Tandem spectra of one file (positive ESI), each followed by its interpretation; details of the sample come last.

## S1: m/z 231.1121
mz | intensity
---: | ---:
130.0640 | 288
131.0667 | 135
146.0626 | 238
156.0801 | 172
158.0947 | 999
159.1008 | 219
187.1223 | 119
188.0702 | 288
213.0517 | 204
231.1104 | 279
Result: Composition C13H15N2O2+; not identified further. A better scan would help confirm this. Some main peaks are unassigned, so the spectrum may be mixed. Elutes at 109 s.

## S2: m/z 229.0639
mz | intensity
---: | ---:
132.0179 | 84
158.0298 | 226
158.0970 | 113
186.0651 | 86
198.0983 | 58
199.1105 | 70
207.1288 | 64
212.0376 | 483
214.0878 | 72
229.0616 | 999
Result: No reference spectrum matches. Formula: undetermined. Precursor loses NH3 to 212.0376. Elutes at 110 s.

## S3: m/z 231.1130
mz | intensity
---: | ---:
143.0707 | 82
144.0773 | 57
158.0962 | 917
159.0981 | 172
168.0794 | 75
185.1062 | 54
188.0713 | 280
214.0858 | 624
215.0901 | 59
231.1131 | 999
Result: [M+H]+ of C13H14N2O2, probably Tetrahydroharman-3-carboxylic acid, CC1NC(C(=O)O)Cc2c1[nH]c1ccccc21. Likely class: Harmala alkaloids. Elutes at 102 s.
Chance of each structure for C13H14N2O2 [M+H]+: Tetrahydroharman-3-carboxylic acid, CC1NC(C(=O)O)Cc2c1[nH]c1ccccc21: 0.81 | none of these: 0.19
Peak formulas, by exact mass: 231.1131: C13H15N2O2+ precursor | 214.0858: C13H12NO2+ loss of NH3 | 185.1062: C12H13N2+ loss of CH2O2 | 168.0794: C12H10N+ loss of CH5NO2 | 158.0962: C11H12N+ loss of C2H3NO2

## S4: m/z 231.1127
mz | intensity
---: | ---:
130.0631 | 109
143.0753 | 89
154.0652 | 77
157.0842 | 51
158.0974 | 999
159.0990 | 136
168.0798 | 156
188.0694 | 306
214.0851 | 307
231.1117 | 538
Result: Composition C13H15N2O2+; not identified further. A better scan would help confirm this. Elutes at 103 s.

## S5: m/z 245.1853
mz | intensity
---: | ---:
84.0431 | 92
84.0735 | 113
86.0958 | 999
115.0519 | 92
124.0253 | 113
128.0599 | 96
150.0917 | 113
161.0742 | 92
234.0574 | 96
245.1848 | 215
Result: Ion C12H25N2O3+, likely [M+H]+ of C12H24N2O3; structure open. Likely class: Carboxylic acids and derivatives. Elutes at 128 s.
Chance of each structure for C12H24N2O3 [M+H]+: Leucylleucine, CC(C)CC(N)C(=O)NC(CC(C)C)C(=O)O: 0.26 | H-Leu-Ile-OH, CCC(C)C(NC(=O)C(N)CC(C)C)C(=O)O: 0.10 | 2-(2-aminohexanoylamino)-4-methylpentanoic acid, CCCCC(N)C(=O)NC(CC(C)C)C(=O)O: 0.05 | H-Ile-Leu-OH, CCC(C)C(N)C(=O)NC(CC(C)C)C(=O)O: 0.04 | none of these: 0.55
Peak formulas, by exact mass: 245.1848: C12H25N2O3+ precursor | 86.0958: C5H12N+ | 84.0431: C4H6NO+

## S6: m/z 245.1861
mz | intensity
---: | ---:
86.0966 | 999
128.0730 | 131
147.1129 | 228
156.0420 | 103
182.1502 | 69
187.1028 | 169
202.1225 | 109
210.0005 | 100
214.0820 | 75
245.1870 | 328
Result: [M+H]+ of C12H24N2O3; a weak lead is Leucylleucine, CC(C)CC(N)C(=O)NC(CC(C)C)C(=O)O or something close to it. Likely class: Carboxylic acids and derivatives. Elutes at 101 s.
Chance of each structure for C12H24N2O3 [M+H]+: Leucylleucine, CC(C)CC(N)C(=O)NC(CC(C)C)C(=O)O: 0.10 | H-Leu-Ile-OH, CCC(C)C(NC(=O)C(N)CC(C)C)C(=O)O: 0.09 | H-Ile-Leu-OH, CCC(C)C(N)C(=O)NC(CC(C)C)C(=O)O: 0.03 | none of these: 0.78
Peak formulas, by exact mass: 245.1870: C12H25N2O3+ precursor | 147.1129: C6H15N2O2+ loss of C6H10O | 86.0966: C5H12N+

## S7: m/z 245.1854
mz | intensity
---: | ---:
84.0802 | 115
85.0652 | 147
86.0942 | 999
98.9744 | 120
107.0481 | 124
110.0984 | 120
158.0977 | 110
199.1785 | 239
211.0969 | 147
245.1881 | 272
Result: Ion C12H25N2O3+, likely [M+H]+ of C12H24N2O3; structure open. Some main peaks are unassigned, so the spectrum may be mixed. Elutes at 127 s.

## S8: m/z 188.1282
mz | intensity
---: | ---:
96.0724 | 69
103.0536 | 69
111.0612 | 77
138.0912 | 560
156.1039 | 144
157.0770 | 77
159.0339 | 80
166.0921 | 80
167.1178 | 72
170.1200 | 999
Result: Best ion formula, uncertain: C9H18NO3+. Elutes at 134 s.

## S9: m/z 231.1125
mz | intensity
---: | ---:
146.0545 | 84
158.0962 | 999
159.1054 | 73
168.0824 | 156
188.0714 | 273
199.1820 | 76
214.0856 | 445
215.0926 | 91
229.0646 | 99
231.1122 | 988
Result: [M+H]+ of C13H14N2O2, probably Tetrahydroharman-3-carboxylic acid, CC1NC(C(=O)O)Cc2c1[nH]c1ccccc21. Likely class: Harmala alkaloids. A better scan would help confirm this. Elutes at 109 s.
Chance of each structure for C13H14N2O2 [M+H]+: Tetrahydroharman-3-carboxylic acid, CC1NC(C(=O)O)Cc2c1[nH]c1ccccc21: 0.77 | none of these: 0.23
Peak formulas, by exact mass: 231.1122: C13H15N2O2+ precursor | 214.0856: C13H12NO2+ loss of NH3 | 158.0962: C11H12N+ loss of C2H3NO2

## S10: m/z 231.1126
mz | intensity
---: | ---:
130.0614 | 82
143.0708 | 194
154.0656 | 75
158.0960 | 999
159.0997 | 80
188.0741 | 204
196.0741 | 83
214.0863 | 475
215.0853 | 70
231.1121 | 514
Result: [M+H]+ of C13H14N2O2, probably Tetrahydroharman-3-carboxylic acid, CC1NC(C(=O)O)Cc2c1[nH]c1ccccc21. Likely class: Harmala alkaloids. A better scan would help confirm this. Elutes at 107 s.
Chance of each structure for C13H14N2O2 [M+H]+: Tetrahydroharman-3-carboxylic acid, CC1NC(C(=O)O)Cc2c1[nH]c1ccccc21: 0.80 | none of these: 0.20
Peak formulas, by exact mass: 231.1121: C13H15N2O2+ precursor | 214.0863: C13H12NO2+ loss of NH3 | 196.0741: C13H10NO+ loss of H2O + NH3 | 158.0960: C11H12N+ loss of C2H3NO2

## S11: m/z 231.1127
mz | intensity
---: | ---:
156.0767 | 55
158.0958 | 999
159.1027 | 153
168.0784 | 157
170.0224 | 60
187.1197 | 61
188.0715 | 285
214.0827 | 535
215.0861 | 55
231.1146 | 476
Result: [M+H]+ of C13H14N2O2, probably Tetrahydroharman-3-carboxylic acid, CC1NC(C(=O)O)Cc2c1[nH]c1ccccc21. A better scan would help confirm this. Elutes at 101 s.
Chance of each structure for C13H14N2O2 [M+H]+: Tetrahydroharman-3-carboxylic acid, CC1NC(C(=O)O)Cc2c1[nH]c1ccccc21: 0.77 | none of these: 0.23
Peak formulas, by exact mass: 159.1027: C11H13N+• | 158.0958: C11H12N+ loss of C2H3NO2

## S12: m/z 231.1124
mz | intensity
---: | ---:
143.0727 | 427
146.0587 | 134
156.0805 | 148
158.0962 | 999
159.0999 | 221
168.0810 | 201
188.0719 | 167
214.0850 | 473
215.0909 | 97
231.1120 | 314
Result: [M+H]+ of C13H14N2O2; best candidate, uncertain: Tetrahydroharman-3-carboxylic acid, CC1NC(C(=O)O)Cc2c1[nH]c1ccccc21. Likely class: Harmala alkaloids. A better scan would help confirm this. Elutes at 105 s.
Chance of each structure for C13H14N2O2 [M+H]+: Tetrahydroharman-3-carboxylic acid, CC1NC(C(=O)O)Cc2c1[nH]c1ccccc21: 0.70 | none of these: 0.30
Peak formulas, by exact mass: 231.1120: C13H15N2O2+ precursor | 214.0850: C13H12NO2+ loss of NH3 | 168.0810: C12H10N+ loss of CH5NO2 | 158.0962: C11H12N+ loss of C2H3NO2 | 156.0805: C11H10N+ loss of C2H5NO2 | 146.0587: C9H8NO+ loss of C4H7NO | 143.0727: C10H9N+•

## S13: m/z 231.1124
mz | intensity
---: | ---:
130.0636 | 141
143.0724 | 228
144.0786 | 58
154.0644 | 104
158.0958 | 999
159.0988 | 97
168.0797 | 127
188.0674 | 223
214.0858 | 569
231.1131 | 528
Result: [M+H]+ of C13H14N2O2, probably Tetrahydroharman-3-carboxylic acid, CC1NC(C(=O)O)Cc2c1[nH]c1ccccc21. A better scan would help confirm this. Elutes at 107 s.
Chance of each structure for C13H14N2O2 [M+H]+: Tetrahydroharman-3-carboxylic acid, CC1NC(C(=O)O)Cc2c1[nH]c1ccccc21: 0.80 | none of these: 0.20
Peak formulas, by exact mass: 231.1131: C13H15N2O2+ precursor | 214.0858: C13H12NO2+ loss of NH3 | 168.0797: C12H10N+ loss of CH5NO2 | 158.0958: C11H12N+ loss of C2H3NO2 | 154.0644: C11H8N+ loss of C2H7NO2 | 143.0724: C10H9N+• | 130.0636: C9H8N+ indolylmethyl (quinolinium)

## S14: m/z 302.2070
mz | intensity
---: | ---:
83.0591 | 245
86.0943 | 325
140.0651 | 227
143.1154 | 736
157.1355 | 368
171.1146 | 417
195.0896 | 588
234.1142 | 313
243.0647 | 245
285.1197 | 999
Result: Composition C14H28N3O4+; not identified further. A better scan would help confirm this. Some main peaks are unassigned, so the spectrum may be mixed. Elutes at 134 s.

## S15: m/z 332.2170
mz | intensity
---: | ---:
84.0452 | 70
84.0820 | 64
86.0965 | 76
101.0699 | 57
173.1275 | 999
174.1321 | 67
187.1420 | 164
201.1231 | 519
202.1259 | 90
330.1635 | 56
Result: Composition C15H30N3O5+; not identified further. A better scan would help confirm this. Elutes at 131 s.
Chance of each structure for C15H29N3O5 [M+H]+: Ser-Leu-Leu, CC(C)CC(NC(=O)C(CC(C)C)NC(=O)C(N)CO)C(=O)O: 0.13 | Thr-Val-Ile, CCC(C)C(NC(=O)C(NC(=O)C(N)C(C)O)C(C)C)C(=O)O: 0.13 | Ser-Ile-Ile, CCC(C)C(NC(=O)C(NC(=O)C(N)CO)C(C)CC)C(=O)O: 0.13 | Thr-Val-Leu, CC(C)CC(NC(=O)C(NC(=O)C(N)C(C)O)C(C)C)C(=O)O: 0.05 | Ser-Leu-Ile, CCC(C)C(NC(=O)C(CC(C)C)NC(=O)C(N)CO)C(=O)O: 0.05 | none of these: 0.51
Peak formulas, by exact mass: 201.1231: C9H17N2O3+ | 173.1275: C8H17N2O2+ | 101.0699: C4H9N2O+ | 86.0965: C5H12N+

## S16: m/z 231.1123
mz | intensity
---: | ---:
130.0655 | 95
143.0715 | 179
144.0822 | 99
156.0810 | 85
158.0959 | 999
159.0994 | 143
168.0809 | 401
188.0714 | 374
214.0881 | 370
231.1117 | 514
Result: [M+H]+ of C13H14N2O2, probably Tetrahydroharman-3-carboxylic acid, CC1NC(C(=O)O)Cc2c1[nH]c1ccccc21. Likely class: Harmala alkaloids. A better scan would help confirm this. Elutes at 107 s.
Chance of each structure for C13H14N2O2 [M+H]+: Tetrahydroharman-3-carboxylic acid, CC1NC(C(=O)O)Cc2c1[nH]c1ccccc21: 0.80 | none of these: 0.20
Peak formulas, by exact mass: 231.1117: C13H15N2O2+ precursor | 168.0809: C12H10N+ loss of CH5NO2 | 158.0959: C11H12N+ loss of C2H3NO2 | 156.0810: C11H10N+ loss of C2H5NO2 | 143.0715: C10H9N+• | 130.0655: C9H8N+ indolylmethyl (quinolinium)

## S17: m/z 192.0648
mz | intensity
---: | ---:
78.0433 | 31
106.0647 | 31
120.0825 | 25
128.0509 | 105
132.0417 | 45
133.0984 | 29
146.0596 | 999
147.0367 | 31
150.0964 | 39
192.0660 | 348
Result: Ion C10H10NO3+, likely [M+H]+ of C10H9NO3; structure open. A better scan would help confirm this. Elutes at 134 s.
Chance of each structure for C10H9NO3 [M+H]+: (2-oxo-2,3-dihydro-1H-indol-3-yl)acetic acid, O=C(O)CC1C(O)=Nc2ccccc21: 0.20 | 3-oxo-2,4-dihydro-1H-quinoline-2-carboxylic acid, O=C(O)C1Nc2ccccc2CC1=O: 0.06 | 2-oxo-1,2,3,4-tetrahydroquinoline-4-carboxylic acid, O=C(O)C1CC(O)=Nc2ccccc21: 0.03 | 5-hydroxyindole-3-acetic acid, O=C(O)Cc1c[nH]c2ccc(O)cc12: 0.03 | none of these: 0.68
Peak formulas, by exact mass: 192.0660: C10H10NO3+ precursor | 146.0596: C9H8NO+ loss of CH2O2

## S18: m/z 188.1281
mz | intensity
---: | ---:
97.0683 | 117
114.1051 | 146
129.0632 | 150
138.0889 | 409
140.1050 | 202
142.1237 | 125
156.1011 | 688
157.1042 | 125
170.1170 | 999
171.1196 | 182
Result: Ion C9H18NO3+, likely [M+H]+ of C9H17NO3; structure open. Elutes at 134 s.
Peak formulas, by exact mass: 170.1170: C9H16NO2+ loss of H2O | 156.1011: C8H14NO2+ loss of CH4O

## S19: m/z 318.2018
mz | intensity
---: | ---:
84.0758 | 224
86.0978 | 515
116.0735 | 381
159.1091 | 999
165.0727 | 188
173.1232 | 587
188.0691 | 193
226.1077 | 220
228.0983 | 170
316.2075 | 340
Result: Composition C14H28N3O5+; not identified further. A better scan would help confirm this. Some main peaks are unassigned, so the spectrum may be mixed. Elutes at 131 s.

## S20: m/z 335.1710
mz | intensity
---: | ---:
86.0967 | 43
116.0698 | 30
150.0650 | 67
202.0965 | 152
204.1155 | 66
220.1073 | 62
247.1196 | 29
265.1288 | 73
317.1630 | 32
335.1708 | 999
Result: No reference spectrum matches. Tentative formulas, best first: C16H23N4O4+ 0.46. Small ions: 116.0698 C5H10NO2+, 86.0967 C5H12N+. Commonly read as 86.0967 (leucine or isoleucine immonium), though other structures fit. Elutes at 136 s.

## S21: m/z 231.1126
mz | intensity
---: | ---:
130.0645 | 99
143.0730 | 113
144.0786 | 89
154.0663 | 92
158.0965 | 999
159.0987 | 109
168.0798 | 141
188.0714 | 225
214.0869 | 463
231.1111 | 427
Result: [M+H]+ of C13H14N2O2, probably Tetrahydroharman-3-carboxylic acid, CC1NC(C(=O)O)Cc2c1[nH]c1ccccc21. Likely class: Harmala alkaloids. A better scan would help confirm this. Elutes at 103 s.
Chance of each structure for C13H14N2O2 [M+H]+: Tetrahydroharman-3-carboxylic acid, CC1NC(C(=O)O)Cc2c1[nH]c1ccccc21: 0.77 | none of these: 0.23
Peak formulas, by exact mass: 231.1111: C13H15N2O2+ precursor | 168.0798: C12H10N+ loss of CH5NO2 | 158.0965: C11H12N+ loss of C2H3NO2 | 143.0730: C10H9N+• | 130.0645: C9H8N+ indolylmethyl (quinolinium)

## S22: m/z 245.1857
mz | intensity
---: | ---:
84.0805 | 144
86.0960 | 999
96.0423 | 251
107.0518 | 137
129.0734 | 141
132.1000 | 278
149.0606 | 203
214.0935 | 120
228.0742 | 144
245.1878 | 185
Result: Ion C12H25N2O3+, likely [M+H]+ of C12H24N2O3; structure open. Elutes at 132 s.

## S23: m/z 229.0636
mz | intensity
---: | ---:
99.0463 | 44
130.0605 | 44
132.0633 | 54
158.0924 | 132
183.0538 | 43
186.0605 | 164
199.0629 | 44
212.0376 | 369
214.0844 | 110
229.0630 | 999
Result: Best ion formula, uncertain: C9H13N2O3S+. The call may need more than this one scan. Elutes at 110 s.

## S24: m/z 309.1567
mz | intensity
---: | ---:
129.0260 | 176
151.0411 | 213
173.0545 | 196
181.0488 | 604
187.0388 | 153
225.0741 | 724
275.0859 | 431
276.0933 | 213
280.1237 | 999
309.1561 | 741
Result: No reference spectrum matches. Formula: undetermined. Elutes at 123 s.

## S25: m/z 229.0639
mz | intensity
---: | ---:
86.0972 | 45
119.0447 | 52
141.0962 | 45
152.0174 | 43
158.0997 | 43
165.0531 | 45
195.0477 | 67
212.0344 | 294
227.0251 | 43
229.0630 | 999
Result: Best ion formula, uncertain: C9H13N2O3S+. The call may need more than this one scan. Elutes at 112 s.

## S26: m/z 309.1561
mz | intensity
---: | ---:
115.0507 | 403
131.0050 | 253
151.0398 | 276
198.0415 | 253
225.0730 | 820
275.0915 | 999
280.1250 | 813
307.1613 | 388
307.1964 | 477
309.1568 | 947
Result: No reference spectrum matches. Formula: undetermined. Elutes at 117 s.

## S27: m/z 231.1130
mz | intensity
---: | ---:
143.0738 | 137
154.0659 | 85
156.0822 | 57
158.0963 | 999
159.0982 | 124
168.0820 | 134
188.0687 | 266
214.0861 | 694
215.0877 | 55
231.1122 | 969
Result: [M+H]+ of C13H14N2O2, probably Tetrahydroharman-3-carboxylic acid, CC1NC(C(=O)O)Cc2c1[nH]c1ccccc21. Likely class: Harmala alkaloids. A better scan would help confirm this. Elutes at 108 s.
Chance of each structure for C13H14N2O2 [M+H]+: Tetrahydroharman-3-carboxylic acid, CC1NC(C(=O)O)Cc2c1[nH]c1ccccc21: 0.79 | none of these: 0.21
Peak formulas, by exact mass: 231.1122: C13H15N2O2+ precursor | 214.0861: C13H12NO2+ loss of NH3 | 158.0963: C11H12N+ loss of C2H3NO2

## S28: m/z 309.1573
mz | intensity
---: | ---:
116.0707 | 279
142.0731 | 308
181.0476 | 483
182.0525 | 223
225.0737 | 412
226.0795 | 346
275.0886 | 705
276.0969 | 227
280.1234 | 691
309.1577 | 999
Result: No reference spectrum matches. Formula: undetermined. Small ions: 116.0707 C5H10NO2+. Elutes at 126 s.

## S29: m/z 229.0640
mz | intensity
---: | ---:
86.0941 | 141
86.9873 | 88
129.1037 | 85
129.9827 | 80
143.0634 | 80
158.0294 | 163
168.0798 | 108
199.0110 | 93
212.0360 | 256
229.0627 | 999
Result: Best ion formula, uncertain: C9H13N2O3S+. The call may need more than this one scan. Elutes at 112 s.

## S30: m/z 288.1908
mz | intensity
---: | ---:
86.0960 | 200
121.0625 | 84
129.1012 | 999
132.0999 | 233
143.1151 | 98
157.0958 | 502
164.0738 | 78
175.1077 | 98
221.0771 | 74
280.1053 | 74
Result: Best ion formula, uncertain: C13H26N3O4+. A better scan would help confirm this. Elutes at 132 s.
Chance of each structure for C13H25N3O4 [M+H]+: Gly-Val-Leu, CC(C)CC(NC(=O)C(NC(=O)CN)C(C)C)C(=O)O: 0.07 | Gly-Val-Ile, CCC(C)C(NC(=O)C(NC(=O)CN)C(C)C)C(=O)O: 0.07 | Val-Gly-Ile, CCC(C)C(NC(=O)CNC(=O)C(N)C(C)C)C(=O)O: 0.04 | Gly-Ile-Val, CCC(C)C(NC(=O)CN)C(=O)NC(C(=O)O)C(C)C: 0.03 | none of these: 0.79
Peak formulas, by exact mass: 175.1077: C7H15N2O3+ | 157.0958: C7H13N2O2+ | 129.1012: C6H13N2O+ | 86.0960: C5H12N+

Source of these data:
Sample origin: Homo sapiens
Instrument: maXis
Study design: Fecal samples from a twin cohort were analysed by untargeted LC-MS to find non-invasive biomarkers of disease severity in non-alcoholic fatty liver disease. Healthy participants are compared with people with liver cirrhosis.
Sample: clinical group: liver cirrhosis; material: feces; extract: methanol-water (1:1); method: reverse phase C18, ESI positive, maXis II
Data set: twin study
